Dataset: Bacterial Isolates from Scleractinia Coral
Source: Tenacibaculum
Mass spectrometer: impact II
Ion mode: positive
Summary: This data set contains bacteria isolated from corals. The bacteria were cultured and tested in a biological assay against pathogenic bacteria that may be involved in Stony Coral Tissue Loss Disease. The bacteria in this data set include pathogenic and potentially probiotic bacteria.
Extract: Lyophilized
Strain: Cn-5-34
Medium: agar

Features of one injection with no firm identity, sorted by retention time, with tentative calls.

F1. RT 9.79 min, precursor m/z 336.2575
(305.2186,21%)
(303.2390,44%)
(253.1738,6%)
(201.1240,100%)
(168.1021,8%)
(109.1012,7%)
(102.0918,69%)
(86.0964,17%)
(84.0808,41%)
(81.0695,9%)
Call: By mass alone: 109.1012 C8H13+, 102.0918 C5H12NO+, 86.0964 C5H12N+, 84.0808 C5H10N+, 81.0695 C6H9+. Commonly read as 86.0964 (leucine or isoleucine immonium), 84.0808 (lysine or pipecolate immonium), though other structures fit. Formula: undetermined. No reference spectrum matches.

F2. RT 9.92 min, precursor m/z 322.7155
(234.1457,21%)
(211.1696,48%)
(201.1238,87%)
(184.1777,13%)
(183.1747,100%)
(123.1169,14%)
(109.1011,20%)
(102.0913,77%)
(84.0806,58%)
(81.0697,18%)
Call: By mass alone: 109.1011 C8H13+, 84.0806 C5H10N+, 81.0697 C6H9+. Commonly read as 84.0806 (lysine or pipecolate immonium), though other structures fit. Formula: undetermined. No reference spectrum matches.

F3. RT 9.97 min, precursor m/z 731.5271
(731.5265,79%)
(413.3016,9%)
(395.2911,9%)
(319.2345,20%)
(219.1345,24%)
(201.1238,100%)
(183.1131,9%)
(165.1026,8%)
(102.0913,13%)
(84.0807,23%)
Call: Ion formula probably C36H71N6O9+.
Peak formulas, by exact mass: 731.5265 precursor; 413.3016 C22H41N2O5+; 319.2345 C14H31N4O4+; 183.1131 C9H15N2O2+; 102.0913 C5H12NO+; 84.0807 C5H10N+

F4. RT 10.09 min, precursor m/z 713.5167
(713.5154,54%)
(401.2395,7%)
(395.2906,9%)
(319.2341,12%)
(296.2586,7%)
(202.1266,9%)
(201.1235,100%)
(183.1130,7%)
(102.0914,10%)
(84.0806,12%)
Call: Ion formula probably C36H69N6O8+.
Peak formulas, by exact mass: 713.5154 precursor; 401.2395 C18H33N4O6+; 395.2906 C22H39N2O4+; 319.2341 C14H31N4O4+; 296.2586 C18H34NO2+; 183.1130 C9H15N2O2+; 102.0914 C5H12NO+; 84.0806 C5H10N+

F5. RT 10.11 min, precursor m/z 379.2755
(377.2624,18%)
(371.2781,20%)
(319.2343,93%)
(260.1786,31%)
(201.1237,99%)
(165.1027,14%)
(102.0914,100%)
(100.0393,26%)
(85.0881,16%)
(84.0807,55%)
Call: By mass alone: 100.0393 C4H6NO2+, 84.0807 C5H10N+. Commonly read as 84.0807 (lysine or pipecolate immonium), though other structures fit. Formula: undetermined. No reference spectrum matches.

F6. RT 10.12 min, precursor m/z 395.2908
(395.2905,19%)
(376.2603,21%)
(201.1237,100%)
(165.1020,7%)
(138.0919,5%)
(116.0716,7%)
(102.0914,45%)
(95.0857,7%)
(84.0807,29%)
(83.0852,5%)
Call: Likely formula C20H40N2O4 ([M+Na]+, ion C20H40N2NaO4+). Another ion of the same compound would help confirm this.
Peak formulas, by exact mass: 395.2905 precursor; 138.0919 C8H12NO+; 102.0914 C5H12NO+; 95.0857 C7H11+; 84.0807 C5H10N+; 83.0852 C6H11+

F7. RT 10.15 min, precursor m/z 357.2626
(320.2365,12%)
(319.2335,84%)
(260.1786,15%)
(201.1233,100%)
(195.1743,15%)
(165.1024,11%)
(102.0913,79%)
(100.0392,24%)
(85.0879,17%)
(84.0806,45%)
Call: By mass alone: 100.0392 C4H6NO2+, 84.0806 C5H10N+. Commonly read as 84.0806 (lysine or pipecolate immonium), though other structures fit. Formula: undetermined. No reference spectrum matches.

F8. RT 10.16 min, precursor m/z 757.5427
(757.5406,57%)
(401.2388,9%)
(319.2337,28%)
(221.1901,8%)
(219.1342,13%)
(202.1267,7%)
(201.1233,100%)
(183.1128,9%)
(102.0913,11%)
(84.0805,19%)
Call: Ion formula probably C38H73N6O9+.
Peak formulas, by exact mass: 757.5406 precursor; 401.2388 C18H33N4O6+; 319.2337 C14H31N4O4+; 221.1901 C15H25O+; 183.1128 C9H15N2O2+; 102.0913 C5H12NO+; 84.0805 C5H10N+

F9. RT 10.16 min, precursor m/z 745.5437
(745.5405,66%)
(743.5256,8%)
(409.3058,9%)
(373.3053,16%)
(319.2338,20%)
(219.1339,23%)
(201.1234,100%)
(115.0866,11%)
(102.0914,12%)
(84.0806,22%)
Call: By mass alone: 115.0866 C5H11N2O+, 84.0806 C5H10N+. Commonly read as 84.0806 (lysine or pipecolate immonium), though other structures fit. Formula: undetermined. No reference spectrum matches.

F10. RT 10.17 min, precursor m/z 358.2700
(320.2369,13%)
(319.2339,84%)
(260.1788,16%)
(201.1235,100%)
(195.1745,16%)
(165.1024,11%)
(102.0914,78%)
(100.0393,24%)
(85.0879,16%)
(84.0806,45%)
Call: Ion formula probably C18H36N3O4+. The call may need more than this one scan.
Peak formulas, by exact mass: 195.1745 C13H23O+; 102.0914 C5H12NO+; 100.0393 C4H6NO2+; 84.0806 C5H10N+

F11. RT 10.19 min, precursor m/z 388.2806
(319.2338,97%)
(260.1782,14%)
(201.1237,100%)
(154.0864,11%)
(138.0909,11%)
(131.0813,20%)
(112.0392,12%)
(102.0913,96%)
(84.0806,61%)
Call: Ranked ion formulas (unconfirmed): C19H38N3O5+, score 0.54. The first would be C19H37N3O5 as [M+H]+. Under C19H38N3O5+: main product ions: 154.0864 C8H12NO2+, 138.0909 C8H12NO+, 131.0813 C5H11N2O2+, 112.0392 C5H6NO2+, 102.0913 C5H12NO+, 84.0806 C5H10N+. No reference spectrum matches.

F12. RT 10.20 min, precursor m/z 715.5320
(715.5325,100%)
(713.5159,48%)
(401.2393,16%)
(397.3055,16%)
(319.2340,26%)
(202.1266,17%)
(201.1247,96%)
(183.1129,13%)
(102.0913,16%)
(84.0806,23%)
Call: [M+H]+ of C36H70N6O8; a weak lead is CCCCCCCCCCCCC(=O)N(O)CCCCCNC(=O)CCC(=O)N(O)CCCCCNC(=O)CCC(=O)N(O)CCCCCN or something close to it. Likely class: Fatty Acyls.
Peak formulas, by exact mass: 715.5325 precursor; 401.2393 C18H33N4O6+; 397.3055 C22H41N2O4+; 319.2340 C14H31N4O4+; 183.1129 C9H15N2O2+; 102.0913 C5H12NO+; 84.0806 C5H10N+
Candidates for C36H70N6O8 [M+H]+, with the chance of each: CC(C)CCCCCCCCCC(=O)N(O)CCCCCNC(=O)CCC(=O)N(O)CCCCCNC(=O)CCC(=O)N(O)CCCCCN, p=0.13; CCCCCCCCCCCCC(=O)N(O)CCCCCNC(=O)CCC(=O)N(O)CCCCCNC(=O)CCC(=O)N(O)CCCCCN, p=0.09; not listed, p=0.78

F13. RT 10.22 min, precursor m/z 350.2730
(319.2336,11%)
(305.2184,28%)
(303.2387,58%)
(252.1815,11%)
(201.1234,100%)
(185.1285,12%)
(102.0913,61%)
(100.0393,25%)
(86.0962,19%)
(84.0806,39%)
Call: By mass alone: 100.0393 C4H6NO2+, 86.0962 C5H12N+, 84.0806 C5H10N+. Commonly read as 86.0962 (leucine or isoleucine immonium), 84.0806 (lysine or pipecolate immonium), though other structures fit. Formula: undetermined. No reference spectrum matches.

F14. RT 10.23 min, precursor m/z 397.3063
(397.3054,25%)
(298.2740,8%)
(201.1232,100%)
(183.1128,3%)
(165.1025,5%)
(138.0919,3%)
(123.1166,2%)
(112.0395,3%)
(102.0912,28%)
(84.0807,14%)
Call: Ion formula probably C22H41N2O4+.
Peak formulas, by exact mass: 397.3054 precursor; 298.2740 C18H36NO2+ (C4H5NO2 lost); 102.0912 C5H12NO+; 84.0807 C5H10N+

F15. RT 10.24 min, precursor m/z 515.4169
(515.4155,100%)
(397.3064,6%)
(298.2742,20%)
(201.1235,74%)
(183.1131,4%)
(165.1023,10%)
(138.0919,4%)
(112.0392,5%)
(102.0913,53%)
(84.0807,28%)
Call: Likely formula C27H54N4O5 ([M+H]+, ion C27H55N4O5+). Likely class: Fatty Acyls. This scan alone may not settle the call.
Peak formulas, by exact mass: 515.4155 precursor; 397.3064 C22H41N2O4+; 298.2742 C18H36NO2+; 183.1131 C9H15N2O2+; 138.0919 C8H12NO+; 112.0392 C5H6NO2+; 102.0913 C5H12NO+; 84.0807 C5H10N+

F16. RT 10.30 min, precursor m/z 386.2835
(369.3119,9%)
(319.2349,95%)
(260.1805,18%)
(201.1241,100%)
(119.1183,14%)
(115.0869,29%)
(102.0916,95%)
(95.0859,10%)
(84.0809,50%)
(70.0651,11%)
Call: By mass alone: 119.1183 C5H15N2O+, 115.0869 C5H11N2O+, 102.0916 C5H12NO+, 95.0859 C7H11+, 84.0809 C5H10N+, 70.0651 C4H8N+. Commonly read as 84.0809 (lysine or pipecolate immonium), though other structures fit. Formula: undetermined. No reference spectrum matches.

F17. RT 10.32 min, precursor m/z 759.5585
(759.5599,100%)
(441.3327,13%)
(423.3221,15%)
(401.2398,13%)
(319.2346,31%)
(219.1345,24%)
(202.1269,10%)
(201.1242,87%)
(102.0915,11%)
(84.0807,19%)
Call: By mass alone: 84.0807 C5H10N+. Commonly read as 84.0807 (lysine or pipecolate immonium), though other structures fit. Formula: undetermined. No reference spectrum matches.

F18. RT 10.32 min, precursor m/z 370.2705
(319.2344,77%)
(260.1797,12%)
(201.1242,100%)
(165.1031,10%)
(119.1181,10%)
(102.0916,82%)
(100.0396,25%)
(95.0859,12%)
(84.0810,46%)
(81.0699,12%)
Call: Ion formula probably C19H36N3O4+.
Peak formulas, by exact mass: 119.1181 C5H15N2O+; 102.0916 C5H12NO+; 100.0396 C4H6NO2+; 95.0859 C7H11+; 84.0810 C5H10N+; 81.0699 C6H9+

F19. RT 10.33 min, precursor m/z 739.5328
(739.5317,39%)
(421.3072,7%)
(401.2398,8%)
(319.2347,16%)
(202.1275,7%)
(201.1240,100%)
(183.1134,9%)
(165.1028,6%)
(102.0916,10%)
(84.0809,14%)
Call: By mass alone: 102.0916 C5H12NO+, 84.0809 C5H10N+. Formula: undetermined. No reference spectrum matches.

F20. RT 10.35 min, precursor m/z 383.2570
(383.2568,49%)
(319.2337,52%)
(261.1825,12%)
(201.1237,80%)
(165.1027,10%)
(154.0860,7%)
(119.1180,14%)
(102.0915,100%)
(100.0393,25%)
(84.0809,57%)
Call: By mass alone: 119.1180 C5H15N2O+, 100.0393 C4H6NO2+, 84.0809 C5H10N+. Commonly read as 84.0809 (lysine or pipecolate immonium), though other structures fit. Formula: undetermined. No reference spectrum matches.

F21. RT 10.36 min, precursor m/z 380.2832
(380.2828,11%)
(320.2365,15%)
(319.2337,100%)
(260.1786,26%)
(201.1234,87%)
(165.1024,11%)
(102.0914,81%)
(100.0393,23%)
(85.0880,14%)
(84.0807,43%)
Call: By mass alone: 100.0393 C4H6NO2+, 84.0807 C5H10N+. Commonly read as 84.0807 (lysine or pipecolate immonium), though other structures fit. Formula: undetermined. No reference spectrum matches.

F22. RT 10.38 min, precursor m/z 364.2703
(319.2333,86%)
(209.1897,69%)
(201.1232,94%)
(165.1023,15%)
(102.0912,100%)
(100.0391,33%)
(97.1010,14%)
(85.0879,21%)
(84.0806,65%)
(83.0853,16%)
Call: By mass alone: 100.0391 C4H6NO2+, 97.1010 C7H13+, 84.0806 C5H10N+, 83.0853 C6H11+. Commonly read as 84.0806 (lysine or pipecolate immonium), though other structures fit. Formula: undetermined. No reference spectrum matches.

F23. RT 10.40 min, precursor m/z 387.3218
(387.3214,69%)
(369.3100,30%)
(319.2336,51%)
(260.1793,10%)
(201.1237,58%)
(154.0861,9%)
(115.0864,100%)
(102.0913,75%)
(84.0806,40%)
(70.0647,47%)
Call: Likely 3-hydroxyhexadecanoyl ornithine, CCCCCCCCCCCCCC(O)CC(=O)NC(CCCN)C(=O)O or a close isomer (C21H42N2O4, [M+H]+).
Peak formulas, by exact mass: 387.3214 precursor; 369.3100 C21H41N2O3+ (H2O lost); 154.0861 C8H12NO2+; 115.0864 C5H11N2O+; 102.0913 C5H12NO+; 84.0806 C5H10N+; 70.0647 C4H8N+

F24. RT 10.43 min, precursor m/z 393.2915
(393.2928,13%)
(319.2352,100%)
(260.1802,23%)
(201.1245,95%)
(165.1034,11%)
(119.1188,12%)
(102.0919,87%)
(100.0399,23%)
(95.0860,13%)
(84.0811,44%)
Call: By mass alone: 119.1188 C5H15N2O+, 102.0919 C5H12NO+, 100.0399 C4H6NO2+, 95.0860 C7H11+, 84.0811 C5H10N+. Commonly read as 84.0811 (lysine or pipecolate immonium), though other structures fit. Formula: undetermined. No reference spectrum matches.

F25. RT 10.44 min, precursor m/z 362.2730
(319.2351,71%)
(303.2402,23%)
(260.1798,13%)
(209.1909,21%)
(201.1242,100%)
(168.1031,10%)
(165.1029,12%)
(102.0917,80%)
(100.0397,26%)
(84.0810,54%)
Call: By mass alone: 102.0917 C5H12NO+, 100.0397 C4H6NO2+, 84.0810 C5H10N+. Commonly read as 84.0810 (lysine or pipecolate immonium), though other structures fit. Formula: undetermined. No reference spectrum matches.

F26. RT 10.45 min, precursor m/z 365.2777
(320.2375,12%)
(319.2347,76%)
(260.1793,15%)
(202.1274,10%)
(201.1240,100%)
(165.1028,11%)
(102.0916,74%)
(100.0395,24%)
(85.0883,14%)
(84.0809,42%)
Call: Mass differences fit C2H6O to 319.2347. By mass alone: 102.0916 C5H12NO+, 100.0395 C4H6NO2+, 84.0809 C5H10N+. Commonly read as 84.0809 (lysine or pipecolate immonium), though other structures fit. Formula: undetermined. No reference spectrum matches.

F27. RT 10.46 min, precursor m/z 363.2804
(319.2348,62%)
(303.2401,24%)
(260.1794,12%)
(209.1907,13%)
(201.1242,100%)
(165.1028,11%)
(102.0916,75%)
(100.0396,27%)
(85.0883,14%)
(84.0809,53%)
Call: By mass alone: 102.0916 C5H12NO+, 100.0396 C4H6NO2+, 84.0809 C5H10N+. Commonly read as 84.0809 (lysine or pipecolate immonium), though other structures fit. Formula: undetermined. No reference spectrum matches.

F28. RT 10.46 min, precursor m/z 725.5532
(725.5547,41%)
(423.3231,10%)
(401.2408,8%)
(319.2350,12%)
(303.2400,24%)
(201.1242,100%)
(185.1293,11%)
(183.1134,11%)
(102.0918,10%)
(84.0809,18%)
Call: By mass alone: 102.0918 C5H12NO+, 84.0809 C5H10N+. Commonly read as 84.0809 (lysine or pipecolate immonium), though other structures fit. Formula: undetermined. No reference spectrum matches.

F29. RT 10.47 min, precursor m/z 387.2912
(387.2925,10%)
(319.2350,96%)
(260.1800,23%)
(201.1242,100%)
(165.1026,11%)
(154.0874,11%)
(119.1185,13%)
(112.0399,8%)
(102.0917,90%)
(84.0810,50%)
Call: By mass alone: 119.1185 C5H15N2O+, 112.0399 C5H6NO2+, 102.0917 C5H12NO+, 84.0810 C5H10N+. Commonly read as 84.0810 (lysine or pipecolate immonium), though other structures fit. Formula: undetermined. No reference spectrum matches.

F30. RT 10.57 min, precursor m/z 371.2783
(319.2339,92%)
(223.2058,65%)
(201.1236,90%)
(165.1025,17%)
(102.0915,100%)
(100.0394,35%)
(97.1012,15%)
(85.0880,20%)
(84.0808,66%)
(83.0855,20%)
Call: By mass alone: 100.0394 C4H6NO2+, 97.1012 C7H13+, 84.0808 C5H10N+, 83.0855 C6H11+. Commonly read as 84.0808 (lysine or pipecolate immonium), though other structures fit. Formula: undetermined. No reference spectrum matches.

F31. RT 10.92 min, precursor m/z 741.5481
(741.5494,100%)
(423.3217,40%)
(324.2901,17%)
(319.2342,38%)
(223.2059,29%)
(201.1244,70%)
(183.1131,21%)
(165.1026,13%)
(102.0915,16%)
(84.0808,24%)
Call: By mass alone: 102.0915 C5H12NO+, 84.0808 C5H10N+. Commonly read as 84.0808 (lysine or pipecolate immonium), though other structures fit. Formula: undetermined. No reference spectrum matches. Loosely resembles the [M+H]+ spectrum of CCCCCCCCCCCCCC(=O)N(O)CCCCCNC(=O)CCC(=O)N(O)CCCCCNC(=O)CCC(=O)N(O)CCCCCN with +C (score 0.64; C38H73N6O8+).

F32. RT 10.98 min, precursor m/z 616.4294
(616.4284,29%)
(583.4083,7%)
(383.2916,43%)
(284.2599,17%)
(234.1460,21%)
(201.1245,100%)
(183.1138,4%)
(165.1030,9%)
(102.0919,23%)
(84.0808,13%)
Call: By mass alone: 102.0919 C5H12NO+, 84.0808 C5H10N+. Formula: undetermined. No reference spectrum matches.

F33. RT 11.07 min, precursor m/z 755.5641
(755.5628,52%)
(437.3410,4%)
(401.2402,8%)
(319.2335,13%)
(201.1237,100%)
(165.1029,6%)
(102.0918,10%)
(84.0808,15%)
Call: Likely formula C39H74N6O8 ([M+H]+, ion C39H75N6O8+).
Peak formulas, by exact mass: 755.5628 precursor; 401.2402 C18H33N4O6+; 319.2335 C14H31N4O4+; 102.0918 C5H12NO+; 84.0808 C5H10N+
Candidates for C39H74N6O8 [M+H]+, with the chance of each: CCCCCCCCCCCCCC=CC(=O)N(O)CCCCCNC(=O)CCC(=O)N(O)CCCCCNC(=O)CCC(=O)N(O)CCCCCN (in silico), p=0.11; not listed, p=0.89

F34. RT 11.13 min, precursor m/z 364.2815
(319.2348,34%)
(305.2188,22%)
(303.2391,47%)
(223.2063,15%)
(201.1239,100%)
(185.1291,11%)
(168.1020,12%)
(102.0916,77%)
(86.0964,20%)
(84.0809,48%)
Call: By mass alone: 102.0916 C5H12NO+, 86.0964 C5H12N+, 84.0809 C5H10N+. Commonly read as 86.0964 (leucine or isoleucine immonium), 84.0809 (lysine or pipecolate immonium), though other structures fit. Formula: undetermined. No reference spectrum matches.
